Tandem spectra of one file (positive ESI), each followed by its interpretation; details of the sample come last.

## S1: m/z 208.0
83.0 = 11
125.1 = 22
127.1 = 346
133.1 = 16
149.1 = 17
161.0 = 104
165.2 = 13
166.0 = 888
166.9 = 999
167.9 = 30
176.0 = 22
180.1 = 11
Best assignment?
Reads as inorganic or metal-containing ion. A better scan would help confirm this. Confidence 0.78. Elutes at 1412 s.

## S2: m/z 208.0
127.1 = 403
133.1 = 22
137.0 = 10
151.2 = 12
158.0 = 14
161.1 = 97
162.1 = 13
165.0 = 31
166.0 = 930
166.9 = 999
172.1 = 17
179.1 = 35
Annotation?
Reads as inorganic or metal-containing ion. A better scan would help confirm this. Confidence 0.78. Elutes at 1413 s.

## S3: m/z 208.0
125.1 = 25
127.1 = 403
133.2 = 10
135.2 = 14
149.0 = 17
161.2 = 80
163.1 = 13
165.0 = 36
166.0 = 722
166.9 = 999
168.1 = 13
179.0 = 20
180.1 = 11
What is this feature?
Reads as inorganic or metal-containing ion. A better scan would help confirm this. Confidence 0.78. Elutes at 1422 s.

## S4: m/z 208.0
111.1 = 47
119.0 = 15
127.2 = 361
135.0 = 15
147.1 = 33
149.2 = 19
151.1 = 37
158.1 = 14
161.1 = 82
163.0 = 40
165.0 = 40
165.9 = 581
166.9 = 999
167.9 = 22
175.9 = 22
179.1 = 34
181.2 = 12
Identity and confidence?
Reads as inorganic or metal-containing ion. A better scan would help confirm this. Confidence 0.74. Elutes at 1427 s.

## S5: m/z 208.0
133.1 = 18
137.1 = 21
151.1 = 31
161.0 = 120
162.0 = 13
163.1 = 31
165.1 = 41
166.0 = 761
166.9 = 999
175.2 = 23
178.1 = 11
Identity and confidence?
Reads as inorganic or metal-containing ion. A better scan would help confirm this. Confidence 0.78. Elutes at 1409 s.

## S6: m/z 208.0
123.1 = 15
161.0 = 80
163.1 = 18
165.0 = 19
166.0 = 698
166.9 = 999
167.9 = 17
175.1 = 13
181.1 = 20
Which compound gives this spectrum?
Reads as inorganic or metal-containing ion. A better scan would help confirm this. Confidence 0.78. Elutes at 1414 s.

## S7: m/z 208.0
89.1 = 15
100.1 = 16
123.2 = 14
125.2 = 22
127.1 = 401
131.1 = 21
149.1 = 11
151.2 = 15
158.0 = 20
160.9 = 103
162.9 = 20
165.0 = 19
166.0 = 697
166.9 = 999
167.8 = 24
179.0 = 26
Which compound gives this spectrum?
Reads as inorganic or metal-containing ion. A better scan would help confirm this. Confidence 0.78. Elutes at 1416 s.

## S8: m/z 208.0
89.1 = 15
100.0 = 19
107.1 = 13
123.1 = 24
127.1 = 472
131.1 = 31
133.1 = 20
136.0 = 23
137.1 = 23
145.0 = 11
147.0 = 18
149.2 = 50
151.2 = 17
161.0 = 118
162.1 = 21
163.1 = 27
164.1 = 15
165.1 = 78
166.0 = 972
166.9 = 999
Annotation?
Reads as inorganic or metal-containing ion. A better scan would help confirm this. Confidence 0.78. Elutes at 1428 s.

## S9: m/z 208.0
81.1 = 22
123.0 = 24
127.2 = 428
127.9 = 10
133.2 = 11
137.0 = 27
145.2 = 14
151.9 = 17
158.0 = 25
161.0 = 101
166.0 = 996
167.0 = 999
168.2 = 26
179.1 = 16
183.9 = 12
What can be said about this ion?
Reads as inorganic or metal-containing ion. A better scan would help confirm this. Confidence 0.78. Elutes at 1415 s.

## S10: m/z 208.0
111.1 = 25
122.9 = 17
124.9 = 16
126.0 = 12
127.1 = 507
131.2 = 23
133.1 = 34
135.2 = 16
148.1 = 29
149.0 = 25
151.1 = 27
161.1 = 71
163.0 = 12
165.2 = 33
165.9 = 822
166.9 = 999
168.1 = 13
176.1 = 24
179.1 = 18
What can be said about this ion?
Reads as inorganic or metal-containing ion. A better scan would help confirm this. Confidence 0.78. Elutes at 1425 s.

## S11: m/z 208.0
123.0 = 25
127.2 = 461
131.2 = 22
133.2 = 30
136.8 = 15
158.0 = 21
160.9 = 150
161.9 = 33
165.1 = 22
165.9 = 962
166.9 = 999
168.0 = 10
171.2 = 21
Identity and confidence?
Reads as inorganic or metal-containing ion. A better scan would help confirm this. Confidence 0.78. Elutes at 1418 s.

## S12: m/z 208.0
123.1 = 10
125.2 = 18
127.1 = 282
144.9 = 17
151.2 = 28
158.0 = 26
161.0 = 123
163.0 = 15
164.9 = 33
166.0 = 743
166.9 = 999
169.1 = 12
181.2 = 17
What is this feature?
Reads as inorganic or metal-containing ion. A better scan would help confirm this. Confidence 0.73. Elutes at 1420 s.

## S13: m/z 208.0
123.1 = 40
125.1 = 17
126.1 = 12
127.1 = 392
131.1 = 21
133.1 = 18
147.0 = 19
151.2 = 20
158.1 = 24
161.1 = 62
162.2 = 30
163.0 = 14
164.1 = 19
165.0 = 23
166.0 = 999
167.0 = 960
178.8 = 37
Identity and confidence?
Reads as inorganic or metal-containing ion. A better scan would help confirm this. Confidence 0.78. Elutes at 1408 s.

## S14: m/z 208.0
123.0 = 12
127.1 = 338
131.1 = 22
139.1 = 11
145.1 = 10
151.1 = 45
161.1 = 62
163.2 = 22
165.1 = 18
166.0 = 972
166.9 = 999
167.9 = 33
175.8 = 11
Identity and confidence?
Reads as inorganic or metal-containing ion. A better scan would help confirm this. Confidence 0.66. Elutes at 1407 s.

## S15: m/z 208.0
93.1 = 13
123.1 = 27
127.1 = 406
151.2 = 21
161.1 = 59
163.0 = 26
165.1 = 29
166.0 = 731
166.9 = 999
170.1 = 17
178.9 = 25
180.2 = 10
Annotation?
Reads as inorganic or metal-containing ion. A better scan would help confirm this. Confidence 0.78. Elutes at 1419 s.

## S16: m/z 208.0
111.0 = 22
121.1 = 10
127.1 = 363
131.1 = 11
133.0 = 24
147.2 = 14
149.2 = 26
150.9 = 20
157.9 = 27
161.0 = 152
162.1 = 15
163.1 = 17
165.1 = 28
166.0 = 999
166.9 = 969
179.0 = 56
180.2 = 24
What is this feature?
Reads as inorganic or metal-containing ion. A better scan would help confirm this. Confidence 0.78. Elutes at 1426 s.

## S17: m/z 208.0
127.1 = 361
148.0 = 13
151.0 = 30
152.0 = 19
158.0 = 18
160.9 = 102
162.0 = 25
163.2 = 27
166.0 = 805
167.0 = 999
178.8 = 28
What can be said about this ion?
Reads as inorganic or metal-containing ion. Confidence 0.80. Elutes at 1421 s.

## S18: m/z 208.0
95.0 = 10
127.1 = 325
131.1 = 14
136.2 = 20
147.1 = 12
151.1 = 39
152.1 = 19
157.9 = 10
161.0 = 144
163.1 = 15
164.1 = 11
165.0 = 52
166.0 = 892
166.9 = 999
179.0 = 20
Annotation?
Reads as inorganic or metal-containing ion. A better scan would help confirm this. Confidence 0.74. Elutes at 1410 s.

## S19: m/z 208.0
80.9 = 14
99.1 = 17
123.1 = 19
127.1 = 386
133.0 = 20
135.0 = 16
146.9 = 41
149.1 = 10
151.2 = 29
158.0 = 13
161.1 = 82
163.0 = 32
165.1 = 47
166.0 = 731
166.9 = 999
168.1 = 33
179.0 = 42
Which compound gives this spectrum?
Reads as inorganic or metal-containing ion. A better scan would help confirm this. Confidence 0.78. Elutes at 1424 s.

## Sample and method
Source: Thalassiosira pseudonana
Acquired on: Thermo Scientific LTQ FT Ultra
Study design: The study characterizes dissolved organic matter produced by the diatom Thalassiosira pseudonana using untargeted metabolomics. It profiles both intracellular (endo) and extracellular (exo) metabolites.
Extract: 90:10 water:acetonitrile
Method: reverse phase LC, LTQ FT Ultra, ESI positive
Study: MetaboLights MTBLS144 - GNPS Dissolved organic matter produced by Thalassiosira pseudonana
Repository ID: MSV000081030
